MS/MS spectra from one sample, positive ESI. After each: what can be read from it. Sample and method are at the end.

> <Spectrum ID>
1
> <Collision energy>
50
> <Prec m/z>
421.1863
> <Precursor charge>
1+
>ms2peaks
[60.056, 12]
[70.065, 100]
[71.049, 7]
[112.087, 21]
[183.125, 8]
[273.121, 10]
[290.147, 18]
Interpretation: Ion C15H29N6O6S+, likely [M+H]+ of C15H28N6O6S; structure open. (p = 0.97). Retention 13.1 min.
Possible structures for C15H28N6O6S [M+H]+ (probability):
Arg-Asp-Met, CSCCC(NC(=O)C(CC(=O)O)NC(=O)C(N)CCCN=C(N)N)C(=O)O, p=0.25
none of these, p=0.75
Fragment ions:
m/z 273.121 C12H19NO6+•
m/z 112.087 C5H10N3+
m/z 71.049 C4H7O+
m/z 70.065 C4H8N+

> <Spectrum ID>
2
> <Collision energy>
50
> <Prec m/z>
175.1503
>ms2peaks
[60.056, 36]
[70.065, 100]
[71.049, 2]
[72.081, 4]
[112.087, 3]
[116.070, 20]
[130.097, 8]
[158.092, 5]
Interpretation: Unknown. The spectrum may be mixed. Retention 13.1 min.

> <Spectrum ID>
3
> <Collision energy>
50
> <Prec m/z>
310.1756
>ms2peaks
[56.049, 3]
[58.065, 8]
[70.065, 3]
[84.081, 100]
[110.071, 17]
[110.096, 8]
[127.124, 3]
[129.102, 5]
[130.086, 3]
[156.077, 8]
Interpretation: Ion C15H24N3O4+, likely [M+H]+ of C15H23N3O4; structure open. Likely class: Carboxylic acids and derivatives. This scan alone may not settle the call. (p = 0.93) The spectrum may be mixed. Retention 13.1 min.
Possible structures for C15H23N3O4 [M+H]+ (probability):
H-Lys-Tyr-OH, NCCCCC(N)C(=O)NC(Cc1ccc(O)cc1)C(=O)O, p=0.44
tyrosyllysine, NCCCCC(NC(=O)C(N)Cc1ccc(O)cc1)C(=O)O, p=0.06
none of these, p=0.50
Fragment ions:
m/z 156.077 C6H10N3O2+
m/z 129.102 C6H13N2O+
m/z 110.096 C7H12N+
m/z 110.071 C5H8N3+
m/z 84.081 C5H10N+
m/z 58.065 C3H8N+

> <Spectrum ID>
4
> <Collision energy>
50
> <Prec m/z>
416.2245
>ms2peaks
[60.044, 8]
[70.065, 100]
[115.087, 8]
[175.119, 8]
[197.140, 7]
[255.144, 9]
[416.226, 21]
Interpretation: Ion C16H30N7O6+, likely [M+H]+ of C16H29N7O6; structure open. This scan alone may not settle the call. (p = 0.83). Retention 13.0 min.
Fragment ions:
m/z 416.226 precursor
m/z 255.144 C11H19N4O3+
m/z 197.140 C9H17N4O+
m/z 175.119 C6H15N4O2+
m/z 115.087 C5H11N2O+
m/z 70.065 C4H8N+
m/z 60.044 C2H6NO+

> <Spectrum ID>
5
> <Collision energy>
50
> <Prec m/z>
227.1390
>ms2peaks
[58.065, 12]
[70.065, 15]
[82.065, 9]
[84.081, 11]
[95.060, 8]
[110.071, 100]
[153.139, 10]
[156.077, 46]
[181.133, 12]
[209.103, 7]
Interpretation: Ion C11H19N2O3+, likely [M+H]+ of C11H18N2O3; structure open. The spectrum may be mixed. Retention 13.1 min.

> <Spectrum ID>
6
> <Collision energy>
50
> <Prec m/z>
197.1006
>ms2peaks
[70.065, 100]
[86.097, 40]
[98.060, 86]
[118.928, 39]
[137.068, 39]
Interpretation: Tentatively Arginine, NC(N)=NCCCC(N)C(=O)O (C6H14N4O2, [M+Na]+). Likely class: Carboxylic acids and derivatives. This scan alone may not settle the call. (p = 0.52). Retention 13.1 min.
Possible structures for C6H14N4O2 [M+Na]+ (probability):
Arginine, NC(N)=NCCCC(N)C(=O)O, p=0.52
none of these, p=0.48
Fragment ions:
m/z 137.068 C5H10N2NaO+
m/z 98.060 C5H8NO+
m/z 86.097 C5H12N+
m/z 70.065 C4H8N+

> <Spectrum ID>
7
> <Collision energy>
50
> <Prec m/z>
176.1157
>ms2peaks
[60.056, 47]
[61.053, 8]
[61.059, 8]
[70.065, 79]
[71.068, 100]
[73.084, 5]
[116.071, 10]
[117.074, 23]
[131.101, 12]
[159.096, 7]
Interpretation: Low-mass fragments fit 116.071 C5H10NO2+, 70.065 C4H8N+. Often a marker: 70.065 (proline immonium); isomers are possible. The spectrum may be mixed. Retention 13.1 min.

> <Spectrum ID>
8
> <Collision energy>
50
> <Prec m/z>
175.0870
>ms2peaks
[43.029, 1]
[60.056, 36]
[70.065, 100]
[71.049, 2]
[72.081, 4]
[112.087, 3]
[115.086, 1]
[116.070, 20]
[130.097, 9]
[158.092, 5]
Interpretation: No confident match or formula. The spectrum may be mixed. Retention 13.1 min.

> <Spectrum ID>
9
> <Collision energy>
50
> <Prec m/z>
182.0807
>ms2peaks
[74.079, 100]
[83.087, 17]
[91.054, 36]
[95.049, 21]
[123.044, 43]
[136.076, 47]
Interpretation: Composition C9H12NO3+; not identified further. (p = 1.00). Retention 13.1 min.
Fragment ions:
m/z 136.076 C8H10NO+
m/z 123.044 C7H7O2+
m/z 95.049 C6H7O+
m/z 91.054 C7H7+

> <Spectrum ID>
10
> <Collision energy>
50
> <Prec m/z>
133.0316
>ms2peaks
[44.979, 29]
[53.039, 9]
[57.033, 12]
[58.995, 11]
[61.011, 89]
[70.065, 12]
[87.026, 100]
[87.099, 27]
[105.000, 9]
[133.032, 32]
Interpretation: Losses from the precursor: CH2O2 to 87.026. Low-mass fragments fit 57.033 C3H5O+, 53.039 C4H5+. Retention 13.1 min.

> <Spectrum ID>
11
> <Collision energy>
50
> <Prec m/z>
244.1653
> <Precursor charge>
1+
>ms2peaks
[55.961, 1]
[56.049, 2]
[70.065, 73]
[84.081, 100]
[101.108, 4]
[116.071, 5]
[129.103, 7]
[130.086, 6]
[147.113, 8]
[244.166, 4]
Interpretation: Tentatively Lysylproline, NCCCCC(N)C(=O)N1CCCC1C(=O)O or a related isomer (C11H21N3O3, [M+H]+). (p = 0.50). Retention 13.1 min.
Possible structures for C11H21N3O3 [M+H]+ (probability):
Lysylproline, NCCCCC(N)C(=O)N1CCCC1C(=O)O, p=0.17
prolyllysine, NCCCCC(NC(=O)C1CCCN1)C(=O)O, p=0.14
none of these, p=0.69
Fragment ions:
m/z 244.166 precursor
m/z 147.113 C6H15N2O2+
m/z 130.086 C6H12NO2+
m/z 129.103 C6H13N2O+
m/z 116.071 C5H10NO2+
m/z 101.108 C5H13N2+
m/z 84.081 C5H10N+
m/z 70.065 C4H8N+

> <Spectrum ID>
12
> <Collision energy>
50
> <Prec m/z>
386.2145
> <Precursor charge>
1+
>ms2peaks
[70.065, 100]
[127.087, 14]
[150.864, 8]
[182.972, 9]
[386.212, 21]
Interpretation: Ion C15H28N7O5+, likely [M+H]+ of C15H27N7O5; structure open. This scan alone may not settle the call. (p = 0.91). Retention 13.0 min.
Possible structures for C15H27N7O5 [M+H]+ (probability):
NCC(=O)NCC(=O)N1CCCC1C(=O)NC(CCCN=C(N)N)C(=O)O, p=0.11
none of these, p=0.89
Fragment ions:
m/z 386.212 precursor
m/z 127.087 C6H11N2O+
m/z 70.065 C4H8N+

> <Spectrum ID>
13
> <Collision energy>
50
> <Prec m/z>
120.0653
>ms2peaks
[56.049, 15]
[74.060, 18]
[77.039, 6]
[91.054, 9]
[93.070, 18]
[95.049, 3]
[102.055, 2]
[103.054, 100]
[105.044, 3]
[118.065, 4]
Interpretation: Composition C4H10NO3+; not identified further. The spectrum may be mixed. Retention 13.1 min.

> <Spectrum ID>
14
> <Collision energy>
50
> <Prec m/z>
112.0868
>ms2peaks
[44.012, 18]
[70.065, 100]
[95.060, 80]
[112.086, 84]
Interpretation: Ion C5H10N3+, likely [M+H]+ of C5H9N3; structure open. (p = 0.83). Retention 13.1 min.
Fragment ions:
m/z 112.086 precursor
m/z 95.060 C5H7N2+
m/z 70.065 C4H8N+

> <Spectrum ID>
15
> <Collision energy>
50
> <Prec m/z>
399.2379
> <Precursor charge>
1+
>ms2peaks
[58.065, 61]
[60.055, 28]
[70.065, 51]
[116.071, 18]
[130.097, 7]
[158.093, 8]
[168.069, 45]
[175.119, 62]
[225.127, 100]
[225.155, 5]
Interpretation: Low-mass fragments fit 158.093 C6H12N3O2+, 130.097 C5H12N3O+, 116.071 C5H10NO2+, 70.065 C4H8N+, 58.065 C3H8N+. Often a marker: 70.065 (proline immonium); isomers are possible. Retention 13.1 min.

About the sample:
Organism: Escherichia coli
Mass spectrometer: Thermo Orbitrap Exploris 240
Time: 4 h
Strain: clinical isolate
Treatment: untreated growth control
Material: culture supernatant
Dataset: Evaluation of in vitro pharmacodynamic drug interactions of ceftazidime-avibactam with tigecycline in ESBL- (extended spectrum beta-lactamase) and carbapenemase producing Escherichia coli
